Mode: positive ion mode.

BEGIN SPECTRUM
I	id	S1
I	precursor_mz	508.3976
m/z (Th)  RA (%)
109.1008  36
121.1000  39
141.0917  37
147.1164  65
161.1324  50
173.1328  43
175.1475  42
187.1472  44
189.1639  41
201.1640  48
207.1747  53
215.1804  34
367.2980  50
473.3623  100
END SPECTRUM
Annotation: Ion C30H54NO5+, likely [M+NH4]+ of C30H50O5; structure open. A better scan would help confirm this. Elutes at 9.1 min.
Peak assignments: 109.1008: C8H13+; 147.1164: C11H15+; 161.1324: C12H17+; 175.1475: C13H19+; 187.1472: C14H19+

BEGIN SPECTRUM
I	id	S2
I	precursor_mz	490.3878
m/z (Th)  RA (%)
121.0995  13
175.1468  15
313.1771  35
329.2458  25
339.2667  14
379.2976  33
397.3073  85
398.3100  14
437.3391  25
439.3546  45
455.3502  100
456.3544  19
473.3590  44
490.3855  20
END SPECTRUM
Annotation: Best ion formula, uncertain: C30H52NO4+. Elutes at 9.0 min.
Peak assignments: 175.1468: C13H19+; 329.2458: C22H33O2+; 379.2976: C27H39O+; 397.3073: C27H41O2+ loss of C3H11NO2; 437.3391: C30H45O2+ loss of 2 H2O + NH3; 455.3502: C30H47O3+ loss of H2O + NH3; 473.3590: C30H49O4+ loss of NH3; 490.3855: C30H52NO4+ (precursor)

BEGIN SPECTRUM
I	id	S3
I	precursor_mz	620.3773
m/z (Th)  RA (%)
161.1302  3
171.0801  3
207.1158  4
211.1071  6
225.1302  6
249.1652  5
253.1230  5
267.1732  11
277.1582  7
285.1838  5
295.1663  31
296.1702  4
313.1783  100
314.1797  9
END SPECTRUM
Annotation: Ion C34H54NO9+, likely [M+NH4]+ of C34H50O9; structure open. Elutes at 9.0 min.
Peak assignments: 207.1158: C16H15+; 267.1732: C19H23O+; 285.1838: C19H25O2+; 295.1663: C20H23O2+; 313.1783: C20H25O3+

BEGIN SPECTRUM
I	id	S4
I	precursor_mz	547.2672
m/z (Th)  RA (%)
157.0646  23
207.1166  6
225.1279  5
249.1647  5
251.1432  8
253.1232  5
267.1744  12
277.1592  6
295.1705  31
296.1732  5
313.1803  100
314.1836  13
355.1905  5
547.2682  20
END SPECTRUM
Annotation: Candidate ion formulas, none certain: C28H44NaO7S+, score 0.15. Elutes at 9.1 min.

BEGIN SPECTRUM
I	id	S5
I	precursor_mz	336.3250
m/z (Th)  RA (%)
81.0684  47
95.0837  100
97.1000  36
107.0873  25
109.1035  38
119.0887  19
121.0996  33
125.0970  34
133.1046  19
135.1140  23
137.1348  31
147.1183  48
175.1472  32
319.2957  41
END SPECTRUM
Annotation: Best ion formula, uncertain: C22H42NO+. Much of the strong signal is not assigned to this ion. Elutes at 9.2 min.

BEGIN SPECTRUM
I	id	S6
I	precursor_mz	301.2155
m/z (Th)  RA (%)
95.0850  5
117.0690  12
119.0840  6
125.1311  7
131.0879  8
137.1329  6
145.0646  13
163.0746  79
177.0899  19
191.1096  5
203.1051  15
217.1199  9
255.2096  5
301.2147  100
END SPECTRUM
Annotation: Ion C20H29O2+, likely [M+H]+ of C20H28O2; structure open. Elutes at 9.1 min.
Peak assignments: 95.0850: C7H11+; 117.0690: C9H9+; 119.0840: C9H11+; 125.1311: C9H17+; 145.0646: C10H9O+; 163.0746: C10H11O2+; 177.0899: C11H13O2+; 203.1051: C13H15O2+ loss of C7H14; 217.1199: C14H17O2+ loss of C6H12; 255.2096: C19H27+ loss of CH2O2; 301.2147: C20H29O2+ (precursor)
Possible structures for C20H28O2 [M+H]+ (probability): 0.18 Jolkinolide E, CC1=C2C=C3CCC4C(C)(C)CCCC4(C)C3CC2OC1=O; 0.04 CC1(C)CCCC2(C)C3CC(C4=CCOC4=O)CC3=CCC12; 0.78 other

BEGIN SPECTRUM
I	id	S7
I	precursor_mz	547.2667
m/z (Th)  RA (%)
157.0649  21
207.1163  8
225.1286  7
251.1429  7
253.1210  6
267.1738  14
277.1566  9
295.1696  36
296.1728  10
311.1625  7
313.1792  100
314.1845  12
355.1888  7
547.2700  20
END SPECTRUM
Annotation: Candidate ion formulas, none certain: C28H44NaO7S+, score 0.24. Elutes at 9.0 min.

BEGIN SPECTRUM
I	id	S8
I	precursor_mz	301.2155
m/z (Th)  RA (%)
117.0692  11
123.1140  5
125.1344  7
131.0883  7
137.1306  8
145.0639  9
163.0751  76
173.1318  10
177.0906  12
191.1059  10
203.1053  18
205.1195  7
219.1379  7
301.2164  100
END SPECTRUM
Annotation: Fragments with one fitting formula: 173.1318 C13H17+, 117.0692 C9H9+. Candidate ion formulas, none certain: C20H29O2+, score 0.39. Elutes at 9.2 min.

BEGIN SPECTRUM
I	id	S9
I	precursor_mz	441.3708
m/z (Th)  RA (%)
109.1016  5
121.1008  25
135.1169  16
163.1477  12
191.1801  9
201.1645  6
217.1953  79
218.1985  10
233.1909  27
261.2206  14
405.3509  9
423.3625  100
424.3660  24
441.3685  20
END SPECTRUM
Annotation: Best ion formula, uncertain: C30H49O2+. Another ion of the same compound would help confirm this. Elutes at 9.2 min.

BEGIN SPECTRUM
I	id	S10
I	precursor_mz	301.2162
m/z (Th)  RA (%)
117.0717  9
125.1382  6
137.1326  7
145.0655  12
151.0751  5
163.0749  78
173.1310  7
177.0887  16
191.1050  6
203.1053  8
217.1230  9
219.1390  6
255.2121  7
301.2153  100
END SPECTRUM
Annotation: Ion C20H29O2+, likely [M+H]+ of C20H28O2; structure open. Elutes at 9.2 min.
Peak assignments: 151.0751: C9H11O2+; 163.0749: C10H11O2+; 173.1310: C13H17+; 191.1050: C12H15O2+; 203.1053: C13H15O2+ loss of C7H14; 301.2153: C20H29O2+ (precursor)
Possible structures for C20H28O2 [M+H]+ (probability): 0.18 Jolkinolide E, CC1=C2C=C3CCC4C(C)(C)CCCC4(C)C3CC2OC1=O; 0.04 CC1(C)CCCC2(C)C3CC(C4=CCOC4=O)CC3=CCC12; 0.78 other

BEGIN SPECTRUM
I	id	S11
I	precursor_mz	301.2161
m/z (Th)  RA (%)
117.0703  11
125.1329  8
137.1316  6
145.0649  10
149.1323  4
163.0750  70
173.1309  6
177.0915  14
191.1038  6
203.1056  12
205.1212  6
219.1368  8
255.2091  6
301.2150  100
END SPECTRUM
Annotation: Ion C20H29O2+, likely [M+H]+ of C20H28O2; structure open. Elutes at 9.2 min.
Peak assignments: 137.1316: C10H17+; 163.0750: C10H11O2+; 173.1309: C13H17+; 203.1056: C13H15O2+ loss of C7H14; 205.1212: C13H17O2+ loss of C7H12; 219.1368: C14H19O2+ loss of C6H10; 255.2091: C19H27+ loss of CH2O2; 301.2150: C20H29O2+ (precursor)
Possible structures for C20H28O2 [M+H]+ (probability): 0.18 Jolkinolide E, CC1=C2C=C3CCC4C(C)(C)CCCC4(C)C3CC2OC1=O; 0.04 CC1(C)CCCC2(C)C3CC(C4=CCOC4=O)CC3=CCC12; 0.78 other

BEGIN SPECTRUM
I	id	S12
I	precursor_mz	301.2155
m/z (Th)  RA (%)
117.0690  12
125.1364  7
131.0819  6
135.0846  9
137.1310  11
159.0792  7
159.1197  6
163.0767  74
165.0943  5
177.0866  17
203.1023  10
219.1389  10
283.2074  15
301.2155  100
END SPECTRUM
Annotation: Best ion formula, uncertain: C20H29O2+. A better scan would help confirm this. Elutes at 9.3 min.

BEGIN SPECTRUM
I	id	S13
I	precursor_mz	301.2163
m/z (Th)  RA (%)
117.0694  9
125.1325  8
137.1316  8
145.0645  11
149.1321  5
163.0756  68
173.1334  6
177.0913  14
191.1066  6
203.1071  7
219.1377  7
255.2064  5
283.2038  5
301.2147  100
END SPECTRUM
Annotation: Ion C20H29O2+, likely [M+H]+ of C20H28O2; structure open. Elutes at 9.2 min.

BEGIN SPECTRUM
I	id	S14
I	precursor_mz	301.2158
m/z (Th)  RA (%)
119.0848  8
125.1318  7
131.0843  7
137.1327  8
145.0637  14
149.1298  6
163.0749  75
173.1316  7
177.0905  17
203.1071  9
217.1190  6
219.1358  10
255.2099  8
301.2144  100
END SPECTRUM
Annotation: Ion C20H29O2+, likely [M+H]+ of C20H28O2; structure open. Elutes at 9.2 min.
Peak assignments: 119.0848: C9H11+; 125.1318: C9H17+; 131.0843: C10H11+; 145.0637: C10H9O+; 163.0749: C10H11O2+; 173.1316: C13H17+; 177.0905: C11H13O2+; 219.1358: C14H19O2+ loss of C6H10; 255.2099: C19H27+ loss of CH2O2; 301.2144: C20H29O2+ (precursor)
Possible structures for C20H28O2 [M+H]+ (probability): 0.18 Jolkinolide E, CC1=C2C=C3CCC4C(C)(C)CCCC4(C)C3CC2OC1=O; 0.04 CC1(C)CCCC2(C)C3CC(C4=CCOC4=O)CC3=CCC12; 0.78 other

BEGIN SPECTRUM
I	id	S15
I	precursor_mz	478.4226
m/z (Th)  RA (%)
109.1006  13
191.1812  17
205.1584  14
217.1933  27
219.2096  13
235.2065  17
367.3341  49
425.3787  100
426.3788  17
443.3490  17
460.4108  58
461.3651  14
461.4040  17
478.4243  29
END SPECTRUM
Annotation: Best ion formula, uncertain: C30H56NO3+. A better scan would help confirm this. Elutes at 9.1 min.

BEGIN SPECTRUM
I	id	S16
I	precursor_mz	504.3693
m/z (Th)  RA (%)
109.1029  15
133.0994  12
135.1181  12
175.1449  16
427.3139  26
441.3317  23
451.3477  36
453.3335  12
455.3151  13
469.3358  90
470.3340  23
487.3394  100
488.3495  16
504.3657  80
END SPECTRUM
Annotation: Not annotated. Elutes at 9.2 min.

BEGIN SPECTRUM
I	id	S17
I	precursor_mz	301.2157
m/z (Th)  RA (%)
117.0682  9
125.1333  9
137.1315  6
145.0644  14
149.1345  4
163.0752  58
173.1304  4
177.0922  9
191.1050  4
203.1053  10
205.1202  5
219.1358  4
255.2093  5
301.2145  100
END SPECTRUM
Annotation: Ion C20H29O2+, likely [M+H]+ of C20H28O2; structure open. Elutes at 9.2 min.
Peak assignments: 117.0682: C9H9+; 137.1315: C10H17+; 145.0644: C10H9O+; 163.0752: C10H11O2+; 173.1304: C13H17+; 191.1050: C12H15O2+; 203.1053: C13H15O2+ loss of C7H14; 205.1202: C13H17O2+ loss of C7H12; 219.1358: C14H19O2+ loss of C6H10; 255.2093: C19H27+ loss of CH2O2; 301.2145: C20H29O2+ (precursor)
Possible structures for C20H28O2 [M+H]+ (probability): 0.18 Jolkinolide E, CC1=C2C=C3CCC4C(C)(C)CCCC4(C)C3CC2OC1=O; 0.04 CC1(C)CCCC2(C)C3CC(C4=CCOC4=O)CC3=CCC12; 0.78 other

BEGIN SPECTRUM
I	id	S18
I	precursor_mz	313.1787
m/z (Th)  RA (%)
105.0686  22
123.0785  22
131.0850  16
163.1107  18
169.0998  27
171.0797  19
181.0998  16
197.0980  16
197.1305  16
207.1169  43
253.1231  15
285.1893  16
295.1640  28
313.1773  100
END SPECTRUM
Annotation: The ion is C20H25O3+. Elutes at 9.1 min.

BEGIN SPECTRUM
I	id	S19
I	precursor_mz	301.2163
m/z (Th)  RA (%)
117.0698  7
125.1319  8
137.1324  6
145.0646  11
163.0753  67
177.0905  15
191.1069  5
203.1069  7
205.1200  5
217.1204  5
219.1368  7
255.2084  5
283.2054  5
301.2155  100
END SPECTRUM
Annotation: Ion C20H29O2+, likely [M+H]+ of C20H28O2; structure open. Elutes at 9.1 min.

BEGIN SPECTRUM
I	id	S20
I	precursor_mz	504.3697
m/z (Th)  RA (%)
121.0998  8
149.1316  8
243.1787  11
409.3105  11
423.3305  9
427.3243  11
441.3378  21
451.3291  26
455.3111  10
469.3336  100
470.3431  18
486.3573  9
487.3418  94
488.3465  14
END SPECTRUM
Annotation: Neutral losses: NH3 to 487.3418, H2O + NH3 to 469.3336. Elutes at 9.2 min.

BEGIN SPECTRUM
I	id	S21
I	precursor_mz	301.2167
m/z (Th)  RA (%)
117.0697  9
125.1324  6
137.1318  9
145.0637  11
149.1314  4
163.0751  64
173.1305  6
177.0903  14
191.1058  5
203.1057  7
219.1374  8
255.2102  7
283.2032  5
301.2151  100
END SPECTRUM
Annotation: Ion C20H29O2+, likely [M+H]+ of C20H28O2; structure open. Elutes at 9.2 min.
Peak assignments: 117.0697: C9H9+; 125.1324: C9H17+; 137.1318: C10H17+; 145.0637: C10H9O+; 163.0751: C10H11O2+; 173.1305: C13H17+; 177.0903: C11H13O2+; 191.1058: C12H15O2+; 203.1057: C13H15O2+ loss of C7H14; 219.1374: C14H19O2+ loss of C6H10; 255.2102: C19H27+ loss of CH2O2; 283.2032: C20H27O+ loss of H2O; 301.2151: C20H29O2+ (precursor)
Possible structures for C20H28O2 [M+H]+ (probability): 0.18 Jolkinolide E, CC1=C2C=C3CCC4C(C)(C)CCCC4(C)C3CC2OC1=O; 0.04 CC1(C)CCCC2(C)C3CC(C4=CCOC4=O)CC3=CCC12; 0.78 other

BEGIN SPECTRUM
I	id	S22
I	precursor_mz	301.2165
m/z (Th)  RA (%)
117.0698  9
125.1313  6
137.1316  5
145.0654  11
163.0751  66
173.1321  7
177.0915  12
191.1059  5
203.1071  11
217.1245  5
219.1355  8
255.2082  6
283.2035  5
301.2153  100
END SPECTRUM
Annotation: Ion C20H29O2+, likely [M+H]+ of C20H28O2; structure open. Elutes at 9.2 min.
Peak assignments: 117.0698: C9H9+; 125.1313: C9H17+; 137.1316: C10H17+; 163.0751: C10H11O2+; 173.1321: C13H17+; 191.1059: C12H15O2+; 219.1355: C14H19O2+ loss of C6H10; 255.2082: C19H27+ loss of CH2O2; 283.2035: C20H27O+ loss of H2O; 301.2153: C20H29O2+ (precursor)
Possible structures for C20H28O2 [M+H]+ (probability): 0.18 Jolkinolide E, CC1=C2C=C3CCC4C(C)(C)CCCC4(C)C3CC2OC1=O; 0.04 CC1(C)CCCC2(C)C3CC(C4=CCOC4=O)CC3=CCC12; 0.78 other

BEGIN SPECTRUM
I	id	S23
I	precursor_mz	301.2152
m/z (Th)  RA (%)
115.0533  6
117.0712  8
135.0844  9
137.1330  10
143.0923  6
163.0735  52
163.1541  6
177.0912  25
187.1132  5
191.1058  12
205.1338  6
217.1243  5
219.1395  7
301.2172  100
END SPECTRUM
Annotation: Fragments with one fitting formula: 115.0533 C9H7+. Elutes at 9.3 min.

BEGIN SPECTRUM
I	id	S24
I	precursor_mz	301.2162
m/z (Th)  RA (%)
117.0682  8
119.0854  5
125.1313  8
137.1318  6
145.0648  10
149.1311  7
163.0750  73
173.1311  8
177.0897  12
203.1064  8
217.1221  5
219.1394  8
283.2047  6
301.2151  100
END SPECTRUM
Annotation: Ion C20H29O2+, likely [M+H]+ of C20H28O2; structure open. Elutes at 9.2 min.
Peak assignments: 117.0682: C9H9+; 119.0854: C9H11+; 125.1313: C9H17+; 137.1318: C10H17+; 145.0648: C10H9O+; 163.0750: C10H11O2+; 173.1311: C13H17+; 177.0897: C11H13O2+; 283.2047: C20H27O+ loss of H2O; 301.2151: C20H29O2+ (precursor)
Possible structures for C20H28O2 [M+H]+ (probability): 0.18 Jolkinolide E, CC1=C2C=C3CCC4C(C)(C)CCCC4(C)C3CC2OC1=O; 0.04 CC1(C)CCCC2(C)C3CC(C4=CCOC4=O)CC3=CCC12; 0.78 other

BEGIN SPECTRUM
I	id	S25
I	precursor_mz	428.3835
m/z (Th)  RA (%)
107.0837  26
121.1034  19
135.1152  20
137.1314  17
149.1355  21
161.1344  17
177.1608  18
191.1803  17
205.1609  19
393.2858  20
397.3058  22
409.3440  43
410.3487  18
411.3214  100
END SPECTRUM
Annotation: Fragments with one fitting formula: 137.1314 C10H17+, 135.1152 C10H15+. Elutes at 9.3 min.

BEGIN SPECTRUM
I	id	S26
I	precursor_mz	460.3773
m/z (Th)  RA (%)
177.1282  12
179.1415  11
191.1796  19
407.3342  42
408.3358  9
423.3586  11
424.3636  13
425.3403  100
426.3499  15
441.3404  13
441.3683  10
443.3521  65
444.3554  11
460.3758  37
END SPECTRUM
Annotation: Neutral losses: H2O + NH3 to 425.3403. Elutes at 9.2 min.

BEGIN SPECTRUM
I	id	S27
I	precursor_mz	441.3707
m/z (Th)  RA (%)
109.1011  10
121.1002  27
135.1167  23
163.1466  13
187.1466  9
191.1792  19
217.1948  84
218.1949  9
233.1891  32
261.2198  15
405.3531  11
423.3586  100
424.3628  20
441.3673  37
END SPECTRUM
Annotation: Ion C30H49O2+, likely [M+H]+ of C30H48O2; structure open. Class: Prenol lipids. Elutes at 9.1 min.
Peak assignments: 109.1011: C8H13+; 135.1167: C10H15+; 163.1466: C12H19+; 187.1466: C14H19+; 233.1891: C16H25O+; 261.2198: C18H29O+; 423.3586: C30H47O+ loss of H2O; 441.3673: C30H49O2+ (precursor)

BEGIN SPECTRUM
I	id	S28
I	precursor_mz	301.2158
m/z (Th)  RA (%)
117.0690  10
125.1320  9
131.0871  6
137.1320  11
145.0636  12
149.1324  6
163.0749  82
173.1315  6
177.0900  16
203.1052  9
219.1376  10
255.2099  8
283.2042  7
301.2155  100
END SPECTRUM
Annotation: Ion C20H29O2+, likely [M+H]+ of C20H28O2; structure open. Elutes at 9.1 min.
Peak assignments: 117.0690: C9H9+; 125.1320: C9H17+; 137.1320: C10H17+; 145.0636: C10H9O+; 163.0749: C10H11O2+; 173.1315: C13H17+; 177.0900: C11H13O2+; 203.1052: C13H15O2+ loss of C7H14; 255.2099: C19H27+ loss of CH2O2; 283.2042: C20H27O+ loss of H2O; 301.2155: C20H29O2+ (precursor)
Possible structures for C20H28O2 [M+H]+ (probability): 0.18 Jolkinolide E, CC1=C2C=C3CCC4C(C)(C)CCCC4(C)C3CC2OC1=O; 0.04 CC1(C)CCCC2(C)C3CC(C4=CCOC4=O)CC3=CCC12; 0.78 other

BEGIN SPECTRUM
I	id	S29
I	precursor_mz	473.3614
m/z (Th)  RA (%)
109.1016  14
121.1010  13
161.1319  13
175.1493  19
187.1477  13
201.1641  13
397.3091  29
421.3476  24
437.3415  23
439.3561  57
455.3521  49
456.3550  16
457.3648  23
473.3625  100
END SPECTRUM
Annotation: Fragments with one fitting formula: 161.1319 C12H17+. Elutes at 9.0 min.

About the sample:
Species: Euphorbia abdelkuri
MS platform: maXis
Study design: Pooled ethyl acetate extracts of 43 Euphorbia species from a botanical garden greenhouse were profiled by LC-MS/MS to compare specialized metabolite diversity across species and subgeneric clades. The design is a species survey with one pooled extract per species.
Method: LC-MS/MS reverse phase C18, ESI positive, qTOF maXis II
Setting: botanical garden greenhouse
Extract: ethyl acetate then acetonitrile
Material: whole plant, pooled specimens
Dataset: Metabolomic profiles of 43 Euphorbia species
